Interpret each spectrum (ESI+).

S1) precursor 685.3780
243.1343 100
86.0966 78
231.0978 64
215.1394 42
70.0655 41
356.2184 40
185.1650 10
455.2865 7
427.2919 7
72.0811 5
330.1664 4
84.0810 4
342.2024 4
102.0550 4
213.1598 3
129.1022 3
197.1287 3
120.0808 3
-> C31H53N6O11+; most likely C31H52N6O11 as [M+H]+. No structure assigned. Estimated probability 0.86. Retention time: 174 s.
Assigned peaks: 356.2184 C17H30N3O5+ | 330.1664 C14H24N3O6+ | 243.1343 C11H19N2O4+ | 231.0978 C9H15N2O5+ | 215.1394 C10H19N2O3+ | 185.1650 C10H21N2O+ | 86.0966 C5H12N+ | 84.0810 C5H10N+ | 72.0811 C4H10N+ | 70.0655 C4H8N+

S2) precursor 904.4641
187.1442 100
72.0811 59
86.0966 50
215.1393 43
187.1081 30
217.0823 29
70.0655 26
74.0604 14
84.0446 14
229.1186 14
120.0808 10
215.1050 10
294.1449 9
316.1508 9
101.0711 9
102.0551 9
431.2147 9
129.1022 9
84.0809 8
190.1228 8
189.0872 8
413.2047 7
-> By mass alone: 129.1022 C6H13N2O+, 120.0808 C8H10N+, 102.0551 C4H8NO2+, 101.0711 C4H9N2O+, 86.0966 C5H12N+, 84.0809 C5H10N+, 84.0446 C4H6NO+, 74.0604 C3H8NO+, 72.0811 C4H10N+, 70.0655 C4H8N+. Retention time: 182 s.

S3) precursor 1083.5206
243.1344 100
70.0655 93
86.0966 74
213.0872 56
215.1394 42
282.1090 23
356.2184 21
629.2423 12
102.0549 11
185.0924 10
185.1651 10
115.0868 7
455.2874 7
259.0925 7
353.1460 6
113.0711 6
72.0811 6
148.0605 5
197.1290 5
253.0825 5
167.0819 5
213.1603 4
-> By mass alone: 115.0868 C5H11N2O+, 113.0711 C5H9N2O+, 102.0549 C4H8NO2+, 86.0966 C5H12N+, 72.0811 C4H10N+, 70.0655 C4H8N+. Retention time: 183 s.

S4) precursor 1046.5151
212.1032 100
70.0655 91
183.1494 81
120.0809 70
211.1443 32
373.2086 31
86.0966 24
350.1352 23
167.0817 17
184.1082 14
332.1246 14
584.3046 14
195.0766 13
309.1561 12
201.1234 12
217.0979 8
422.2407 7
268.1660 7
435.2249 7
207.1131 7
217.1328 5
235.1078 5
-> By mass alone: 167.0817 C8H11N2O2+, 120.0809 C8H10N+, 86.0966 C5H12N+, 70.0655 C4H8N+. Retention time: 186 s.

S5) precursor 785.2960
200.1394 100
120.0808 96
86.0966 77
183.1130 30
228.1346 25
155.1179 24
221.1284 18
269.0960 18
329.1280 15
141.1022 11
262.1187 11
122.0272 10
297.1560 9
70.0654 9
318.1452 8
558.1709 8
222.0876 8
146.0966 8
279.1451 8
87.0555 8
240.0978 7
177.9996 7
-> C32H49N8O11S2+; most likely C32H48N8O11S2 as [M+H]+. No structure assigned. Estimated probability 0.78. Retention time: 183 s.
Assigned peaks: 262.1187 C13H16N3O3+ | 240.0978 C10H14N3O4+ | 228.1346 C10H18N3O3+ | 222.0876 C10H12N3O3+ | 221.1284 C12H17N2O2+ | 200.1394 C9H18N3O2+ | 155.1179 C8H15N2O+ | 146.0966 C10H12N+ | 141.1022 C7H13N2O+ | 122.0272 C3H8NO2S+ | 120.0808 C8H10N+ | 87.0555 C3H7N2O+ | 86.0966 C5H12N+ | 70.0654 C4H8N+

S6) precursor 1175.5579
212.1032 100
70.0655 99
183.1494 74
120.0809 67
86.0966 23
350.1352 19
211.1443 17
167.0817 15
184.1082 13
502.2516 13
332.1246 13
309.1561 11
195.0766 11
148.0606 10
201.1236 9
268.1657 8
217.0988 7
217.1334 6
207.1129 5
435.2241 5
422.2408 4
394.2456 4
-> By mass alone: 167.0817 C8H11N2O2+, 120.0809 C8H10N+, 86.0966 C5H12N+, 70.0655 C4H8N+. Retention time: 186 s.

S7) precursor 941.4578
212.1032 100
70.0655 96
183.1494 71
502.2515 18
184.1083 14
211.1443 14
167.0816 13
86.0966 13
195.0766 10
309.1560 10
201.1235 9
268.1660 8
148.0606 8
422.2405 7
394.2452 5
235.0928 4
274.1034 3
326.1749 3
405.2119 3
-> C40H65N10O16+; most likely C40H64N10O16 as [M+H]+. No structure assigned. Estimated probability 0.79. Retention time: 172 s.
Assigned peaks: 268.1660 C13H22N3O3+ | 212.1032 C9H14N3O3+ | 211.1443 C11H19N2O2+ | 201.1235 C9H17N2O3+ | 195.0766 C9H11N2O3+ | 184.1083 C8H14N3O2+ | 183.1494 C10H19N2O+ | 167.0816 C8H11N2O2+ | 148.0606 C5H10NO4+ | 86.0966 C5H12N+ | 70.0655 C4H8N+

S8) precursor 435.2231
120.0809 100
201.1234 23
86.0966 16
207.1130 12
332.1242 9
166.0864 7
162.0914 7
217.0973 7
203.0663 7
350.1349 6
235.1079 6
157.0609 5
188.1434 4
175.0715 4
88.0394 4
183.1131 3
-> By mass alone: 157.0609 C6H9N2O3+, 120.0809 C8H10N+, 86.0966 C5H12N+. Retention time: 188 s.

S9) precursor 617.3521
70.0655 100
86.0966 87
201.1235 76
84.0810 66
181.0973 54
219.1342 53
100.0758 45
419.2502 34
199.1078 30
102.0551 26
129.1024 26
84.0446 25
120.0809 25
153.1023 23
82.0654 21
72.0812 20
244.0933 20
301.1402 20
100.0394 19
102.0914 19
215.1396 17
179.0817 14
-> C27H49N6O10+; most likely C27H48N6O10 as [M+H]+. No structure assigned. Estimated probability 0.81. Retention time: 177 s.
Chance of each structure for C27H48N6O10 [M+H]+: O=C1CCC(=O)N(O)CCCCCNC(=O)CCC(=O)N(O)CCCCCN(O)C(=O)CCC(=O)N(O)CCCCCN1, p=21% | O=C1CCC(=O)N(O)CCCCCN(O)C(=O)CCC(=O)NCCCCCN(O)C(=O)CCC(=O)N(O)CCCCCN1, p=19% | none of these, p=60%
Assigned peaks: 419.2502 C18H35N4O7+ | 244.0933 C9H14N3O5+ | 219.1342 C9H19N2O4+ | 215.1396 C10H19N2O3+ | 201.1235 C9H17N2O3+ | 199.1078 C9H15N2O3+ | 181.0973 C9H13N2O2+ | 179.0817 C9H11N2O2+ | 153.1023 C8H13N2O+ | 129.1024 C6H13N2O+ | 120.0809 C8H10N+ | 102.0914 C5H12NO+ | 102.0551 C4H8NO2+ | 100.0758 C5H10NO+ | 100.0394 C4H6NO2+ | 86.0966 C5H12N+ | 84.0810 C5H10N+ | 84.0446 C4H6NO+ | 82.0654 C5H8N+ | 72.0812 C4H10N+ | 70.0655 C4H8N+

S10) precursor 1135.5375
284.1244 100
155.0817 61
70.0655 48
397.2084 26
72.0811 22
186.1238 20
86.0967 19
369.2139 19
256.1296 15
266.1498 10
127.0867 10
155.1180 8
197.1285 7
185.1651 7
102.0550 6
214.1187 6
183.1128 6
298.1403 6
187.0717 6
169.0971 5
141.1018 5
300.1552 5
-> By mass alone: 169.0971 C8H13N2O2+, 155.1180 C8H15N2O+, 155.0817 C7H11N2O2+, 127.0867 C6H11N2O+, 102.0550 C4H8NO2+, 86.0967 C5H12N+, 72.0811 C4H10N+, 70.0655 C4H8N+. Retention time: 187 s.

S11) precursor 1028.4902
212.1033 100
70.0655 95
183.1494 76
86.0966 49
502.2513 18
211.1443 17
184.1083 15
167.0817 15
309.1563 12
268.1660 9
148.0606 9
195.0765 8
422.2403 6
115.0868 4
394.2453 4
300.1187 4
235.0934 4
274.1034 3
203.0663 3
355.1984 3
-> By mass alone: 167.0817 C8H11N2O2+, 148.0606 C5H10NO4+, 86.0966 C5H12N+, 70.0655 C4H8N+. Retention time: 170 s.

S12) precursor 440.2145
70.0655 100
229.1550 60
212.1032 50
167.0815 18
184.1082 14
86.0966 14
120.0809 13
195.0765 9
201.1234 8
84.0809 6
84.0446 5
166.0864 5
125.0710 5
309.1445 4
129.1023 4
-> By mass alone: 167.0815 C8H11N2O2+, 120.0809 C8H10N+, 86.0966 C5H12N+, 84.0809 C5H10N+, 84.0446 C4H6NO+, 70.0655 C4H8N+. Candidate ion formulas, none certain: C19H30N5O7+ (score 0.36, explains 100%). Retention time: 175 s.

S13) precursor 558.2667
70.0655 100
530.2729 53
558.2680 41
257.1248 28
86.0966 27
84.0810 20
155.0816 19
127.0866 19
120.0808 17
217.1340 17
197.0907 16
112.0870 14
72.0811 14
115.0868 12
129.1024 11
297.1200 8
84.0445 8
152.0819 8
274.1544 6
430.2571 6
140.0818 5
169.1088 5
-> Losses from the precursor: CO to 530.2729. By mass alone: 155.0816 C7H11N2O2+, 152.0819 C7H10N3O+, 140.0818 C6H10N3O+, 129.1024 C6H13N2O+, 127.0866 C6H11N2O+, 120.0808 C8H10N+, 115.0868 C5H11N2O+, 112.0870 C5H10N3+, 86.0966 C5H12N+, 84.0810 C5H10N+, 84.0445 C4H6NO+, 72.0811 C4H10N+, 70.0655 C4H8N+. Retention time: 169 s.

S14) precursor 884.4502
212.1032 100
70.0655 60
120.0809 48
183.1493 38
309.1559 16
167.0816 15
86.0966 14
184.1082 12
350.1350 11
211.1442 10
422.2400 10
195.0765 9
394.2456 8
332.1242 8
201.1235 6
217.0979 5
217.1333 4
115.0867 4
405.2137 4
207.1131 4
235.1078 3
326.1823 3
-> Tentative composition C42H62N9O12+. This ion alone may not settle the call. Estimated probability 0.62. Retention time: 186 s.
Assigned peaks: 350.1350 C16H20N3O6+ | 332.1242 C16H18N3O5+ | 217.0979 C12H13N2O2+ | 212.1032 C9H14N3O3+ | 211.1442 C11H19N2O2+ | 201.1235 C9H17N2O3+ | 195.0765 C9H11N2O3+ | 184.1082 C8H14N3O2+ | 183.1493 C10H19N2O+ | 167.0816 C8H11N2O2+ | 120.0809 C8H10N+ | 86.0966 C5H12N+ | 70.0655 C4H8N+

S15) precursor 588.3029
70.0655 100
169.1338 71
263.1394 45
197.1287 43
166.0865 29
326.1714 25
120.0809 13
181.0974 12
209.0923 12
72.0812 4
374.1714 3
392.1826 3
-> [M+H]+ of C29H41N5O8; a weak lead is CC(C)C(NC(=O)C1CCCN1)C(=O)NC(CCC(=O)O)C(=O)N1CCCC1C(=O)NC(Cc1ccccc1)C(=O)O or something close to it. Estimated probability 0.52. Retention time: 170 s.
Chance of each structure for C29H41N5O8 [M+H]+: CC(C)C(NC(=O)C1CCCN1)C(=O)NC(CCC(=O)O)C(=O)N1CCCC1C(=O)NC(Cc1ccccc1)C(=O)O, p=39% | CC(C)C(N)C(=O)N1CCCC1C(=O)NC(CCC(=O)O)C(=O)N1CCCC1C(=O)NC(Cc1ccccc1)C(=O)O (in silico), p=6% | none of these, p=55%
Assigned peaks: 326.1714 C15H24N3O5+ | 263.1394 C14H19N2O3+ | 209.0923 C10H13N2O3+ | 197.1287 C10H17N2O2+ | 181.0974 C9H13N2O2+ | 169.1338 C9H17N2O+ | 166.0865 C9H12NO2+ | 120.0809 C8H10N+ | 72.0812 C4H10N+ | 70.0655 C4H8N+

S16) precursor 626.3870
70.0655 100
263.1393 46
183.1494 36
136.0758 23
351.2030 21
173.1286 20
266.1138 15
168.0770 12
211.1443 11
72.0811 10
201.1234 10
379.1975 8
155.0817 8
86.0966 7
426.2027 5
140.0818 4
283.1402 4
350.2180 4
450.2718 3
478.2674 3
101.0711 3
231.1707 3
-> By mass alone: 173.1286 C8H17N2O2+, 168.0770 C7H10N3O2+, 155.0817 C7H11N2O2+, 136.0758 C8H10NO+, 86.0966 C5H12N+, 72.0811 C4H10N+, 70.0655 C4H8N+. Candidate ion formulas, none certain: C28H56N3O12+ (score 0.09, explains 97%). Retention time: 186 s.

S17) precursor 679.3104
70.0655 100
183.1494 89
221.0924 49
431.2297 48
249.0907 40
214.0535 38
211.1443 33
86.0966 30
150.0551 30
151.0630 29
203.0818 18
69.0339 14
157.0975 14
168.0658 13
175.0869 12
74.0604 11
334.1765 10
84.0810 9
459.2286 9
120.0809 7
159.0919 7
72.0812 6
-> C31H47N6O9S+; most likely C31H46N6O9S as [M+H]+. No structure assigned. Estimated probability 0.81. Retention time: 171 s.
Assigned peaks: 334.1765 C17H24N3O4+ | 221.0924 C11H13N2O3+ | 214.0535 C9H12NO3S+ | 211.1443 C11H19N2O2+ | 203.0818 C11H11N2O2+ | 183.1494 C10H19N2O+ | 175.0869 C10H11N2O+ | 168.0658 C8H10NO3+ | 159.0919 C10H11N2+ | 157.0975 C7H13N2O2+ | 151.0630 C8H9NO2+• | 150.0551 C8H8NO2+ | 120.0809 C8H10N+ | 86.0966 C5H12N+ | 84.0810 C5H10N+ | 74.0604 C3H8NO+ | 72.0812 C4H10N+ | 70.0655 C4H8N+ | 69.0339 C4H5O+

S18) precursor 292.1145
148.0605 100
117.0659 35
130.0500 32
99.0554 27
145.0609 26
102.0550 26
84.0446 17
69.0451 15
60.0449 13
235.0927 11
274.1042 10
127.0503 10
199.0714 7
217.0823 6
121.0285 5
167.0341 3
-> [M+H]+ of C10H17N3O7; a weak lead is Gly-Ser-Glu, NCC(=O)NC(CO)C(=O)NC(CCC(=O)O)C(=O)O or something close to it. Estimated probability 0.51. Retention time: 171 s.
Chance of each structure for C10H17N3O7 [M+H]+: Gly-Ser-Glu, NCC(=O)NC(CO)C(=O)NC(CCC(=O)O)C(=O)O, p=51% | none of these, p=49%
Assigned peaks: 274.1042 C10H16N3O6+ (loss of H2O) | 235.0927 C8H15N2O6+ (loss of C2H3NO) | 217.0823 C8H13N2O5+ (loss of C2H5NO2) | 199.0714 C8H11N2O4+ (loss of C2H7NO3) | 148.0605 C5H10NO4+ | 145.0609 C5H9N2O3+ | 130.0500 C5H8NO3+ | 127.0503 C5H7N2O2+ | 121.0285 C7H5O2+ | 117.0659 C4H9N2O2+ | 102.0550 C4H8NO2+ | 99.0554 C4H7N2O+ | 84.0446 C4H6NO+ | 69.0451 C3H5N2+ | 60.0449 C2H6NO+

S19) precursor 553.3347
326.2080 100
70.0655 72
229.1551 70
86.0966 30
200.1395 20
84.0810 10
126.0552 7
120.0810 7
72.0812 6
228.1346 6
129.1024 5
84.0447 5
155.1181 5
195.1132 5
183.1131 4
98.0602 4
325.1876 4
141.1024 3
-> [M+H]+ of C26H44N6O7; a weak lead is CCC(C)C(NC(=O)C(N)CC(N)=O)C(=O)N1CCCC1C(=O)N1CCCC1C(=O)NC(CC(C)C)C(=O)O or something close to it. Estimated probability 0.52. Retention time: 177 s.
Chance of each structure for C26H44N6O7 [M+H]+: CCC(C)C(NC(=O)C(N)CC(N)=O)C(=O)N1CCCC1C(=O)N1CCCC1C(=O)NC(CC(C)C)C(=O)O, p=13% | none of these, p=87%
Assigned peaks: 326.2080 C16H28N3O4+ | 229.1551 C11H21N2O3+ | 228.1346 C10H18N3O3+ | 200.1395 C9H18N3O2+ | 195.1132 C10H15N2O2+ | 183.1131 C9H15N2O2+ | 155.1181 C8H15N2O+ | 129.1024 C6H13N2O+ | 126.0552 C6H8NO2+ | 120.0810 C8H10N+ | 98.0602 C5H8NO+ | 86.0966 C5H12N+ | 84.0810 C5H10N+ | 84.0447 C4H6NO+ | 72.0812 C4H10N+ | 70.0655 C4H8N+

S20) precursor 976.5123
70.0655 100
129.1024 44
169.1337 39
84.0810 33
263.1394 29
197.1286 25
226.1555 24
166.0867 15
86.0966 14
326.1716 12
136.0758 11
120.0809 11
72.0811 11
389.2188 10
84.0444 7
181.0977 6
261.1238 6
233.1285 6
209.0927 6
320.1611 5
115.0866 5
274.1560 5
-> Tentative composition C44H70N11O14+. This ion alone may not settle the call. Estimated probability 0.57. Retention time: 178 s.
Assigned peaks: 326.1716 C15H24N3O5+ | 274.1560 C15H20N3O2+ | 263.1394 C14H19N2O3+ | 261.1238 C14H17N2O3+ | 233.1285 C13H17N2O2+ | 226.1555 C11H20N3O2+ | 209.0927 C10H13N2O3+ | 197.1286 C10H17N2O2+ | 181.0977 C9H13N2O2+ | 169.1337 C9H17N2O+ | 166.0867 C9H12NO2+ | 136.0758 C8H10NO+ | 129.1024 C6H13N2O+ | 120.0809 C8H10N+ | 115.0866 C5H11N2O+ | 86.0966 C5H12N+ | 84.0810 C5H10N+ | 84.0444 C4H6NO+ | 72.0811 C4H10N+ | 70.0655 C4H8N+

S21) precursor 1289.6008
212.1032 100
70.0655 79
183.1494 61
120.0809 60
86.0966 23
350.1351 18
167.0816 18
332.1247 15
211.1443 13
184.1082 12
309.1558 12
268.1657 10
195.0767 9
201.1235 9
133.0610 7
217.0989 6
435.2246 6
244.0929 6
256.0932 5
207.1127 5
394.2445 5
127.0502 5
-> By mass alone: 167.0816 C8H11N2O2+, 120.0809 C8H10N+, 86.0966 C5H12N+, 70.0655 C4H8N+. Retention time: 184 s.

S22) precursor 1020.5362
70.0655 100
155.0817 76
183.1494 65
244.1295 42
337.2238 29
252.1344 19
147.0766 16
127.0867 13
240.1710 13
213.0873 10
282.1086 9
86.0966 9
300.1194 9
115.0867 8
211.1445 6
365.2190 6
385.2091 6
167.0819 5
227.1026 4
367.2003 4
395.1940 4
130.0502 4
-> By mass alone: 167.0819 C8H11N2O2+, 155.0817 C7H11N2O2+, 147.0766 C5H11N2O3+, 127.0867 C6H11N2O+, 115.0867 C5H11N2O+, 86.0966 C5H12N+, 70.0655 C4H8N+. Retention time: 174 s.

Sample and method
Species named by the depositors: Bacteria
Mass spectrometer: Q Exactive
Study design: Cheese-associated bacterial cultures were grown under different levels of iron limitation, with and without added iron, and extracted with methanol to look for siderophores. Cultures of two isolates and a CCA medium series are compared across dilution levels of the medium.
Strain: JB182
Study: Cheese culture extracts 20190516
Tags: cheese, bacteria, siderophore
Repository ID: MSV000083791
